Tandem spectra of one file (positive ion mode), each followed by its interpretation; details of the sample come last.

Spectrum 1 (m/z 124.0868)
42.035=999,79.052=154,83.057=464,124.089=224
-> The ion is C6H10N3+. A better scan would help confirm this. Eluted at 0.9 min.

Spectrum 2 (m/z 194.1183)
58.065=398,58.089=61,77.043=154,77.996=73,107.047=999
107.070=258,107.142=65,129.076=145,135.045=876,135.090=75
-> The ion is C11H16NO2+. A better scan would help confirm this. Much of the strong signal is not assigned to this ion. Eluted at 1.0 min.

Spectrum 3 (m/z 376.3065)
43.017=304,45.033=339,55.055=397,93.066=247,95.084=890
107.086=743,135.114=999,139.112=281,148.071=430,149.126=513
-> Fragment formulas: 107.086 C8H11+, 55.055 C4H7+, 45.033 C2H5O+. Ion formula probably C20H42NO5+. Much of the strong signal is not assigned to this ion. Eluted at 1.0 min.

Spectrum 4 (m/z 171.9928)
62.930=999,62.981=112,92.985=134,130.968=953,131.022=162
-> Likely inorganic or metal-containing ion. Estimated probability 0.80. Eluted at 1.0 min.

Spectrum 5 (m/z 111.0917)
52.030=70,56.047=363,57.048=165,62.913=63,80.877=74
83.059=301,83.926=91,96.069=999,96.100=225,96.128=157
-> Precursor loses C2H4 to 83.059. The ion is C6H11N2+. Eluted at 1.1 min.

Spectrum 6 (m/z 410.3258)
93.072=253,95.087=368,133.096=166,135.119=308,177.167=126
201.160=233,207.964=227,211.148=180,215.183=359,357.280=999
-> Ion formula probably C24H44NO4+. A better scan would help confirm this. Much of the strong signal is not assigned to this ion. Eluted at 1.1 min.

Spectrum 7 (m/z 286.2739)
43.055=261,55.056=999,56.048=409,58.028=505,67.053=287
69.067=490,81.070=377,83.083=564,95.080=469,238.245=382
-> Fragment formulas: 58.028 C2H4NO+, 56.048 C3H6N+. C17H36NO2+; most likely C17H35NO2 as [M+H]+. No structure assigned. Much of the strong signal is not assigned to this ion. Eluted at 1.2 min.

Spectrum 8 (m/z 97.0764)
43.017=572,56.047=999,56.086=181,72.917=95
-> Ion formula probably C5H9N2+. A better scan would help confirm this. Much of the strong signal is not assigned to this ion. Eluted at 1.2 min.

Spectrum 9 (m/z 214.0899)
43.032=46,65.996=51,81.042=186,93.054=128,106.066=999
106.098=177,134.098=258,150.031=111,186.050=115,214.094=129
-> The ion is C10H16NO2S+. A better scan would help confirm this. Eluted at 1.3 min.

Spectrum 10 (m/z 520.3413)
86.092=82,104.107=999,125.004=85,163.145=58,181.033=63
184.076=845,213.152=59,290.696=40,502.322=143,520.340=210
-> Tentatively the lipid LPC 18:2 (C26H50NO7P, [M+H]+). A better scan would help confirm this. Estimated probability 0.53. Eluted at 1.4 min.

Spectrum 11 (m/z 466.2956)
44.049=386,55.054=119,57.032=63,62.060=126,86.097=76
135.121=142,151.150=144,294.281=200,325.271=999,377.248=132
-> Peaks explained: 62.060 C2H8NO+, 55.054 C4H7+, 44.049 C2H6N+. Ion formula probably C29H40NO4+. Eluted at 1.4 min.

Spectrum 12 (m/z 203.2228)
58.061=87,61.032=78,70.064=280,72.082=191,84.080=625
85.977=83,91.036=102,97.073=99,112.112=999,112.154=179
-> Ion formula probably C10H27N4+. The call may need more than this one scan. Much of the strong signal is not assigned to this ion. Eluted at 1.5 min.

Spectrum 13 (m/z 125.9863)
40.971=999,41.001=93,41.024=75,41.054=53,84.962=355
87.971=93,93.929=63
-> Likely inorganic or metal-containing ion. Estimated probability 0.65. Eluted at 1.5 min.

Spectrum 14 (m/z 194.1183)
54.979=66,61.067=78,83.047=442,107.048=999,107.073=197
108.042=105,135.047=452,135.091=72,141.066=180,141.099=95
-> The ion is C11H16NO2+. A better scan would help confirm this. Much of the strong signal is not assigned to this ion. Eluted at 1.6 min.

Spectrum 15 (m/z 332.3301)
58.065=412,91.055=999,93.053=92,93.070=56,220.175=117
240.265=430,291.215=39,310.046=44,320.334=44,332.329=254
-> Likely Benzyl-dimethyl-tetradecylammonium, CCCCCCCCCCCCCC[N+](C)(C)Cc1ccccc1 or a close isomer (C23H42N, [M]+). A better scan would help confirm this. Estimated probability 0.71. Eluted at 1.6 min.
Possible structures for C23H42N [M]+ (probability): Benzyl-dimethyl-tetradecylammonium, CCCCCCCCCCCCCC[N+](C)(C)Cc1ccccc1 0.27 | none of these 0.73

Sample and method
Organism or sample type: Mus musculus
Method: Q-TOF positive mode, MS/MS, CSH column
Project: Metabolomics Workbench ST000321 - GNPS - Effects of LGG on current drinkers gut metabolism
Keywords: Metabolomics Workbench, ST000321, Metabolomics
